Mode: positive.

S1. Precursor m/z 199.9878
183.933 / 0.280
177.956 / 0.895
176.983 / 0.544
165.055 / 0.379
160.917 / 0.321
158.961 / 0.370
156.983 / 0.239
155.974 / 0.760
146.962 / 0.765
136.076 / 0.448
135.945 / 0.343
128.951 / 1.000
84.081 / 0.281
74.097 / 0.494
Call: Likely inorganic or metal-containing ion. Estimated probability 0.80. Eluted at 1.0 min.

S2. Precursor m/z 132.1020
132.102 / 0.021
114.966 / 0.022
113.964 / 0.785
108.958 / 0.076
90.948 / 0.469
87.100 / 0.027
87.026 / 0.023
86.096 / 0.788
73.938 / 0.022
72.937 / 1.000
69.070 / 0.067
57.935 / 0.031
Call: Ion C6H14NO2+, likely [M+H]+ of C6H13NO2; structure open. Much of the strong signal is not assigned to this ion. Eluted at 1.3 min.

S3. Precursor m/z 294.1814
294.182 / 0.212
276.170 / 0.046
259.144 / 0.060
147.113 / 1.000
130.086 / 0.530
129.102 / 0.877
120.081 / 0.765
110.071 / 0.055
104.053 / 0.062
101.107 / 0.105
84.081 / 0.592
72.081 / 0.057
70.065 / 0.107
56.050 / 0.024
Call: [M+H]+ of C15H23N3O3; probably phenylalanyllysine, NCCCCC(NC(=O)C(N)Cc1ccccc1)C(=O)O or a near isomer. Likely class: Carboxylic acids and derivatives. Estimated probability 0.73. Eluted at 1.4 min.
Peaks:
  294.182 precursor
  276.170 C15H22N3O2+ (H2O lost)
  259.144 C15H19N2O2+ (H2O + NH3 lost)
  147.113 C6H15N2O2+ (C9H9NO lost)
  130.086 C6H12NO2+ (C9H12N2O lost)
  129.102 C6H13N2O+ (C9H11NO2 lost)
  120.081 C8H10N+ (C7H14N2O3 lost)
  110.071 C5H8N3+ (C10H16O3 lost)
  101.107 C5H13N2+ (C10H11NO3 lost)
  84.081 C5H10N+
  72.081 C4H10N+
  70.065 C4H8N+
Possible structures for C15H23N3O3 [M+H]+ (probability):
  phenylalanyllysine, NCCCCC(NC(=O)C(N)Cc1ccccc1)C(=O)O 0.73
  not listed 0.27

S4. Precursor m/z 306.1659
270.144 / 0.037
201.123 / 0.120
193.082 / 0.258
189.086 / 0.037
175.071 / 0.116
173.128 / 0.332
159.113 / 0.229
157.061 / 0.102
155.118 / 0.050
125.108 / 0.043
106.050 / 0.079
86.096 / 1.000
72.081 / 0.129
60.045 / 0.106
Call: Tentatively Leu-Ser-Ser, CC(C)CC(N)C(=O)NC(CO)C(=O)NC(CO)C(=O)O or a related isomer (C12H23N3O6, [M+H]+). Likely class: Polypeptides. Estimated probability 0.51. Eluted at 1.0 min.
Peaks:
  201.123 C9H17N2O3+ (C3H7NO3 lost)
  193.082 C6H13N2O5+ (C6H11NO lost)
  175.071 C6H11N2O4+ (C6H13NO2 lost)
  173.128 C8H17N2O2+ (C4H7NO4 lost)
  159.113 C7H15N2O2+ (C5H9NO4 lost)
  157.061 C6H9N2O3+ (C6H15NO3 lost)
  155.118 C8H15N2O+ (C4H9NO5 lost)
  125.108 C7H13N2+ (C5H11NO6 lost)
  106.050 C3H8NO3+
  86.096 C5H12N+
  72.081 C4H10N+
  60.045 C2H6NO+
Possible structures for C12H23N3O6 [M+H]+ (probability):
  Leu-Ser-Ser, CC(C)CC(N)C(=O)NC(CO)C(=O)NC(CO)C(=O)O 0.39
  Ile-Ser-Ser, CCC(C)C(N)C(=O)NC(CO)C(=O)NC(CO)C(=O)O 0.08
  not listed 0.53

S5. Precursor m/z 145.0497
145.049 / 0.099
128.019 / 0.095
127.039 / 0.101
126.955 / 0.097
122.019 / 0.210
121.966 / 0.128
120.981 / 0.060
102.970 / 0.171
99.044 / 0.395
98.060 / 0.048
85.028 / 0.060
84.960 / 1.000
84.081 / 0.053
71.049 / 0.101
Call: Ion formula probably C6H9O4+. Much of the strong signal is not assigned to this ion. Eluted at 1.4 min.

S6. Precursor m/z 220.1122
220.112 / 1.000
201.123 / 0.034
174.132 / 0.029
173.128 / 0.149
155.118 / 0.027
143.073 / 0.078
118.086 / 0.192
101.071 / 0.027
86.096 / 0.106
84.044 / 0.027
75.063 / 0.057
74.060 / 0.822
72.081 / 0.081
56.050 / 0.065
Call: Composition C16H14N+; not identified further. A better scan would help confirm this. Much of the strong signal is not assigned to this ion. Eluted at 1.3 min.

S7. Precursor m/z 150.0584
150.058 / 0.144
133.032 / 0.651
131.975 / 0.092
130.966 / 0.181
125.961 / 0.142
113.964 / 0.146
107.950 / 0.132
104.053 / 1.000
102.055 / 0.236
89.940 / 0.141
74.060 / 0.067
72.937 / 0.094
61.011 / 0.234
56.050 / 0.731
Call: Likely Methionine, CSCCC(N)C(=O)O (C5H11NO2S, [M+H]+). Likely class: Carboxylic acids and derivatives. Estimated probability 0.89. Eluted at 1.0 min.
Peaks:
  150.058 precursor
  133.032 C5H9O2S+ (NH3 lost)
  104.053 C4H10NS+ (CH2O2 lost)
  102.055 C4H8NO2+ (CH4S lost)
  74.060 C3H8NO+ (C2H4OS lost)
  61.011 C2H5S+ (C3H7NO2 lost)
  56.050 C3H6N+ (C2H6O2S lost)
Possible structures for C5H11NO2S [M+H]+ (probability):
  Methionine, CSCCC(N)C(=O)O 0.89
  not listed 0.11

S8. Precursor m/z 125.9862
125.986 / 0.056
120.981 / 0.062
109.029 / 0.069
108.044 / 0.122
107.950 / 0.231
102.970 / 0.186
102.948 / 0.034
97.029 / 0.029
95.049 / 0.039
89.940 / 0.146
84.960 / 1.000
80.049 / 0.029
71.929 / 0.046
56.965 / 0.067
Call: Likely inorganic or metal-containing ion. Estimated probability 0.80. Eluted at 1.0 min.

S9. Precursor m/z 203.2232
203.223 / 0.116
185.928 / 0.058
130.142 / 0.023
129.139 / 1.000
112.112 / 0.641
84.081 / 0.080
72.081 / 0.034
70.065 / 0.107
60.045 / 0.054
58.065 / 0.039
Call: Ion C10H27N4+, likely [M+H]+ of C10H26N4; structure open. Likely class: Organonitrogen compounds. Estimated probability 0.99. Eluted at 1.2 min.
Peaks:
  203.223 precursor
  129.139 C7H17N2+ (C3H10N2 lost)
  84.081 C5H10N+ (C5H17N3 lost)
  70.065 C4H8N+ (C6H19N3 lost)
Possible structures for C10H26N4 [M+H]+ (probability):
  Spermine, NCCCNCCCCNCCCN 0.30
  not listed 0.70

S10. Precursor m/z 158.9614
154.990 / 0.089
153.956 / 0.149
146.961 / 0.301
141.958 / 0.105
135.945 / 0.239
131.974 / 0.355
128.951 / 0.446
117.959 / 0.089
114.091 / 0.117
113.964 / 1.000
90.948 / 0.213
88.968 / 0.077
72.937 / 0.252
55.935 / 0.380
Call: Likely inorganic or metal-containing ion. Estimated probability 0.80. Eluted at 1.0 min.

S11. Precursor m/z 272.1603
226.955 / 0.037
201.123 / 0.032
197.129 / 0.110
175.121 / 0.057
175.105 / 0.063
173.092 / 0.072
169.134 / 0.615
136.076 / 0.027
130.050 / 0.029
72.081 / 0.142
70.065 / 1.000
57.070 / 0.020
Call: [M+H]+ of C12H21N3O4; probably Pro-Val-Gly, CC(C)C(NC(=O)C1CCCN1)C(=O)NCC(=O)O or a near isomer. Likely class: Carboxylic acids and derivatives. Estimated probability 0.79. Eluted at 1.0 min.
Peaks:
  197.129 C10H17N2O2+ (C2H5NO2 lost)
  173.092 C7H13N2O3+ (C5H9NO lost)
  169.134 C9H17N2O+ (C3H5NO3 lost)
  72.081 C4H10N+
  70.065 C4H8N+
Possible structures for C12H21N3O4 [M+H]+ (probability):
  Pro-Val-Gly, CC(C)C(NC(=O)C1CCCN1)C(=O)NCC(=O)O 0.79
  not listed 0.21

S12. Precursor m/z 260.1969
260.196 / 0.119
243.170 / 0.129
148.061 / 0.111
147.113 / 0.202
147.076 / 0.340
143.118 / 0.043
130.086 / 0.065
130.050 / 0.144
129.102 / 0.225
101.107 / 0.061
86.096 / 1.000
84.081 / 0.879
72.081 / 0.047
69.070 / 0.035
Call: [M+H]+ of C12H25N3O3; probably H-Lys-Leu-OH, CC(C)CC(NC(=O)C(N)CCCCN)C(=O)O or a near isomer. Likely class: Carboxylic acids and derivatives. Estimated probability 0.75. Eluted at 1.5 min.
Peaks:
  260.196 precursor
  243.170 C12H23N2O3+ (NH3 lost)
  147.113 C6H15N2O2+ (C6H11NO lost)
  147.076 C5H11N2O3+ (C7H15N lost)
  143.118 C7H15N2O+ (C5H11NO2 lost)
  130.086 C6H12NO2+ (C6H14N2O lost)
  130.050 C5H8NO3+ (C7H18N2 lost)
  129.102 C6H13N2O+ (C6H13NO2 lost)
  101.107 C5H13N2+ (C7H13NO3 lost)
  86.096 C5H12N+ (C7H14N2O3 lost)
  84.081 C5H10N+ (C7H16N2O3 lost)
  72.081 C4H10N+ (C8H16N2O3 lost)
Possible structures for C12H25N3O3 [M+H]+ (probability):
  Lysyl-Isoleucine, CCC(C)C(NC(=O)C(N)CCCCN)C(=O)O 0.09
  isoleucyl-lysine, CCC(C)C(N)C(=O)NC(CCCCN)C(=O)O 0.05
  H-Lys-Leu-OH, CC(C)CC(NC(=O)C(N)CCCCN)C(=O)O 0.05
  6-amino-2-(2-aminohexanoylamino)hexanoic acid, CCCCC(N)C(=O)NC(CCCCN)C(=O)O 0.03
  not listed 0.78

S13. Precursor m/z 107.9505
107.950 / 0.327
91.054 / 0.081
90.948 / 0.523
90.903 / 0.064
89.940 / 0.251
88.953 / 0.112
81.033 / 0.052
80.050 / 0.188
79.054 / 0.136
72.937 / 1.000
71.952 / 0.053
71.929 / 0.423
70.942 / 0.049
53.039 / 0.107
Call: Likely inorganic or metal-containing ion. Estimated probability 0.80. Eluted at 1.1 min.

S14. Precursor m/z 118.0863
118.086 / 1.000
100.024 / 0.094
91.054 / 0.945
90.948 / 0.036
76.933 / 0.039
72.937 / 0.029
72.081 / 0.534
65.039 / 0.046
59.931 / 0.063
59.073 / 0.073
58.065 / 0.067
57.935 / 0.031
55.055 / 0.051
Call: Composition C5H12NO2+; not identified further. A better scan would help confirm this. Eluted at 1.1 min.

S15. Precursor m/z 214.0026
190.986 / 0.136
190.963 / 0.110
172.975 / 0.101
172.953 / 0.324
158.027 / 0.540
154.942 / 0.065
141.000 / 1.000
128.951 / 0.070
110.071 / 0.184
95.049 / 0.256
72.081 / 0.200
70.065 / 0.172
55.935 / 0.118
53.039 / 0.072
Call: Likely inorganic or metal-containing ion. A better scan would help confirm this. Estimated probability 0.64. Eluted at 0.8 min.

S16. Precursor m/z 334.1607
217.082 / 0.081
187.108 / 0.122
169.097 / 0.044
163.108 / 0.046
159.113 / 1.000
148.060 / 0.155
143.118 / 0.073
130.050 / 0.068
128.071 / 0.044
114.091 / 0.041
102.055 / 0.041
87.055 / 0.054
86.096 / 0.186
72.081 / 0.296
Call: Tentatively Ser-Val-Glu, CC(C)C(NC(=O)C(N)CO)C(=O)NC(CCC(=O)O)C(=O)O or a related isomer (C13H23N3O7, [M+H]+). Likely class: Polypeptides. Estimated probability 0.54. Eluted at 0.9 min.
Peaks:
  217.082 C8H13N2O5+ (C5H11NO2 lost)
  187.108 C8H15N2O3+ (C5H9NO4 lost)
  169.097 C8H13N2O2+ (C5H11NO5 lost)
  163.108 C6H15N2O3+ (C7H9NO4 lost)
  159.113 C7H15N2O2+ (C6H9NO5 lost)
  148.060 C5H10NO4+ (C8H14N2O3 lost)
  143.118 C7H15N2O+ (C6H9NO6 lost)
  130.050 C5H8NO3+
  128.071 C6H10NO2+
  114.091 C6H12NO+
  102.055 C4H8NO2+
  87.055 C3H7N2O+
  86.096 C5H12N+
  72.081 C4H10N+
Possible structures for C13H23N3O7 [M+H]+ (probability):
  Ser-Val-Glu, CC(C)C(NC(=O)C(N)CO)C(=O)NC(CCC(=O)O)C(=O)O 0.54
  Val-Ser-Glu, CC(C)C(N)C(=O)NC(CO)C(=O)NC(CCC(=O)O)C(=O)O 0.03
  not listed 0.43

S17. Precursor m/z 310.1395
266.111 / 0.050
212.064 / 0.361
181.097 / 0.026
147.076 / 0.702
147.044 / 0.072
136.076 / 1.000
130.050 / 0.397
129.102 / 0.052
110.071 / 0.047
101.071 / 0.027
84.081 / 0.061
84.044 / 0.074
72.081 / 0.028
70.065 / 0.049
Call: [M+H]+ of C14H19N3O5; probably tyrosylglutamine, NC(=O)CCC(NC(=O)C(N)Cc1ccc(O)cc1)C(=O)O or a near isomer. Likely class: Carboxylic acids and derivatives. Estimated probability 0.75. Eluted at 1.5 min.
Peaks:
  147.076 C5H11N2O3+ (C9H9NO2 lost)
  147.044 C9H7O2+ (C5H13N3O3 lost)
  136.076 C8H10NO+ (C6H10N2O4 lost)
  130.050 C5H8NO3+ (C9H12N2O2 lost)
  129.102 C6H13N2O+ (C8H7NO4 lost)
  110.071 C5H8N3+
  84.081 C5H10N+
  84.044 C4H6NO+
  70.065 C4H8N+
Possible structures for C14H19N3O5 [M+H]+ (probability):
  tyrosylglutamine, NC(=O)CCC(NC(=O)C(N)Cc1ccc(O)cc1)C(=O)O 0.75
  not listed 0.25

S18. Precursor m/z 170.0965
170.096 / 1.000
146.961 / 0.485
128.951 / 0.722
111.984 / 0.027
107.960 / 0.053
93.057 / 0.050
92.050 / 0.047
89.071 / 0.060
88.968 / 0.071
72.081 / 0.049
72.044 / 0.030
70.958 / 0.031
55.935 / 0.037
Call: Ion formula probably C12H12N+. Much of the strong signal is not assigned to this ion. Eluted at 1.1 min.

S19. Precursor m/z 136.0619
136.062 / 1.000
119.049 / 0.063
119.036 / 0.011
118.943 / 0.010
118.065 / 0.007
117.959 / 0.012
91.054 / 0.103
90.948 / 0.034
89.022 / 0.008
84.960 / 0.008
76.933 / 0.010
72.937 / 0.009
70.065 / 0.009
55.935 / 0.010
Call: Composition C5H6N5+; not identified further. Eluted at 0.9 min.

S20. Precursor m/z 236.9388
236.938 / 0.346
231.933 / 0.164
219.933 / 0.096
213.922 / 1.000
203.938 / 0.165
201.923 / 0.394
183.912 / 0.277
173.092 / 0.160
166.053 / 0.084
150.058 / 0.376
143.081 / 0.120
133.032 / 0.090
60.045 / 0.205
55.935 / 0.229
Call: Likely inorganic or metal-containing ion. Estimated probability 0.80. Eluted at 1.3 min.

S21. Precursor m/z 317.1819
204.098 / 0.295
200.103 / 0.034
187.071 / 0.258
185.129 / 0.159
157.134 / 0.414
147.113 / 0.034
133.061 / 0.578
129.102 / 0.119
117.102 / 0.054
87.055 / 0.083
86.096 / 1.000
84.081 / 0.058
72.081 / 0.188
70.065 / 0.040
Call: Tentatively Ile-Ala-Asn, CCC(C)C(N)C(=O)NC(C)C(=O)NC(CC(N)=O)C(=O)O or a related isomer (C13H24N4O5, [M+H]+). Likely class: Polypeptides. Estimated probability 0.51. Eluted at 1.5 min.
Peaks:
  204.098 C7H14N3O4+ (C6H11NO lost)
  187.071 C7H11N2O4+ (C6H14N2O lost)
  185.129 C9H17N2O2+ (C4H8N2O3 lost)
  157.134 C8H17N2O+ (C5H8N2O4 lost)
  133.061 C4H9N2O3+ (C9H16N2O2 lost)
  129.102 C6H13N2O+ (C7H12N2O4 lost)
  117.102 C5H13N2O+
  87.055 C3H7N2O+
  86.096 C5H12N+
  84.081 C5H10N+
  72.081 C4H10N+
  70.065 C4H8N+
Possible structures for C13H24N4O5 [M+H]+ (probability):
  Ile-Ala-Asn, CCC(C)C(N)C(=O)NC(C)C(=O)NC(CC(N)=O)C(=O)O 0.41
  not listed 0.59

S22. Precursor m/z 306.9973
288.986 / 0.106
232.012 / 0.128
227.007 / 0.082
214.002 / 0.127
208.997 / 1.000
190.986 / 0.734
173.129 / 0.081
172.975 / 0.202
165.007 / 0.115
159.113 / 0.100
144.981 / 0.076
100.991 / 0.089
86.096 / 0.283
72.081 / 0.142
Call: Losses from the precursor: H2O to 288.986. Fragments with one fitting formula: 86.096 C5H12N+, 72.081 C4H10N+. Often a marker: 86.096 (leucine or isoleucine immonium); isomers are possible. Eluted at 0.8 min.

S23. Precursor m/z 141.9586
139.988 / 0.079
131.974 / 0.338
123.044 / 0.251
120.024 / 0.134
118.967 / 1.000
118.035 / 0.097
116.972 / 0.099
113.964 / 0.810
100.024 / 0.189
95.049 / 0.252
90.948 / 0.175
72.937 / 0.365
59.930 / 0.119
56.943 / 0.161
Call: Likely inorganic or metal-containing ion. A better scan would help confirm this. Estimated probability 0.78. Eluted at 1.0 min.

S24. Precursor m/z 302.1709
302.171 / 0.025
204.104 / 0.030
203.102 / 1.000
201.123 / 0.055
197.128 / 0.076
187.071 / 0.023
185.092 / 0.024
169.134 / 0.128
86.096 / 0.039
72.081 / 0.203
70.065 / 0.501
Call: Tentatively Val-Pro-Ser, CC(C)C(N)C(=O)N1CCCC1C(=O)NC(CO)C(=O)O or a related isomer (C13H23N3O5, [M+H]+). Likely class: Polypeptides. Estimated probability 0.59. Eluted at 1.0 min.
Peaks:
  302.171 precursor
  203.102 C8H15N2O4+ (C5H9NO lost)
  201.123 C9H17N2O3+ (C4H7NO2 lost)
  197.128 C10H17N2O2+ (C3H7NO3 lost)
  169.134 C9H17N2O+ (C4H7NO4 lost)
  72.081 C4H10N+
  70.065 C4H8N+
Possible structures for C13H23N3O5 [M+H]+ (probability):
  Val-Pro-Ser, CC(C)C(N)C(=O)N1CCCC1C(=O)NC(CO)C(=O)O 0.59
  not listed 0.41

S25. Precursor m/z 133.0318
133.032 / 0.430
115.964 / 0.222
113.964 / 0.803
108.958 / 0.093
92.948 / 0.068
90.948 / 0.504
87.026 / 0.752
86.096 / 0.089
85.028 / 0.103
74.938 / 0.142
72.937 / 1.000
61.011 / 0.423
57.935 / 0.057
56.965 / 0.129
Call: Ion C5H9O2S+, likely [M+H]+ of C5H8O2S; structure open. Much of the strong signal is not assigned to this ion. Eluted at 1.1 min.

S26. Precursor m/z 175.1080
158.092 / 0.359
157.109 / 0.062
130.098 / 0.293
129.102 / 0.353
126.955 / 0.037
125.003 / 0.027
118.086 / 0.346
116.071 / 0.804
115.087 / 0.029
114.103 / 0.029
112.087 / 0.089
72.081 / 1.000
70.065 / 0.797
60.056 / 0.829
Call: Tentatively Gly-Val, CC(C)C(NC(=O)CN)C(=O)O or a related isomer (C7H14N2O3, [M+H]+). Likely class: Carboxylic acids and derivatives. Estimated probability 0.50. Eluted at 1.3 min.
Peaks:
  129.102 C6H13N2O+ (CH2O2 lost)
  118.086 C5H12NO2+ (C2H3NO lost)
  116.071 C5H10NO2+ (C2H5NO lost)
  72.081 C4H10N+ (C3H5NO3 lost)
  70.065 C4H8N+ (C3H7NO3 lost)
Possible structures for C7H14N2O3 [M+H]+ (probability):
  Gly-Val, CC(C)C(NC(=O)CN)C(=O)O 0.50
  not listed 0.50

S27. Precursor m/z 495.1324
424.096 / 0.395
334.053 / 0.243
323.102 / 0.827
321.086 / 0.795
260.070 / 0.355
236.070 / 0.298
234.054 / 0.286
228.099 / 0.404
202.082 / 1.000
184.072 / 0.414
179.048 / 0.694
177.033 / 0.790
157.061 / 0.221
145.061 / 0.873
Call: Fragments with one fitting formula: 157.061 C6H9N2O3+, 145.061 C5H9N2O3+. Eluted at 0.9 min.

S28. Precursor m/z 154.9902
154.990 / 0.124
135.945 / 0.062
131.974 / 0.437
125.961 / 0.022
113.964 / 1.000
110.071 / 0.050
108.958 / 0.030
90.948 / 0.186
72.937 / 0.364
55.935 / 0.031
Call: Likely inorganic or metal-containing ion. Estimated probability 0.80. Eluted at 1.0 min.

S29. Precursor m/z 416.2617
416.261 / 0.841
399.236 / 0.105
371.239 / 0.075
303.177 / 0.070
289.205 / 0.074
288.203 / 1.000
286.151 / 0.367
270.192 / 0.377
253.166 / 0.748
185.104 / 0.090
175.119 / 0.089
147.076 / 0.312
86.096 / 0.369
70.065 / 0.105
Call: Tentatively Ile-Arg-Gln, CCC(C)C(N)C(=O)NC(CCCN=C(N)N)C(=O)NC(CCC(N)=O)C(=O)O or a related isomer (C17H33N7O5, [M+H]+). Likely class: Polypeptides. Estimated probability 0.50. Eluted at 1.4 min.
Peaks:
  416.261 precursor
  399.236 C17H31N6O5+ (NH3 lost)
  371.239 C16H31N6O4+ (CH3NO lost)
  303.177 C11H23N6O4+ (C6H11NO lost)
  288.203 C12H26N5O3+ (C5H8N2O2 lost)
  286.151 C11H20N5O4+ (C6H14N2O lost)
  270.192 C12H24N5O2+ (C5H10N2O3 lost)
  253.166 C12H21N4O2+ (C5H13N3O3 lost)
  185.104 C7H13N4O2+
  175.119 C6H15N4O2+
  147.076 C5H11N2O3+
  86.096 C5H12N+
  70.065 C4H8N+

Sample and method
Source given for the study: Mammalia
Mass spectrometer: Q Exactive
Extract: 50% methanol
Material: in vitro digested food
Method: LC-MS/MS, Q Exactive, DDA
Study: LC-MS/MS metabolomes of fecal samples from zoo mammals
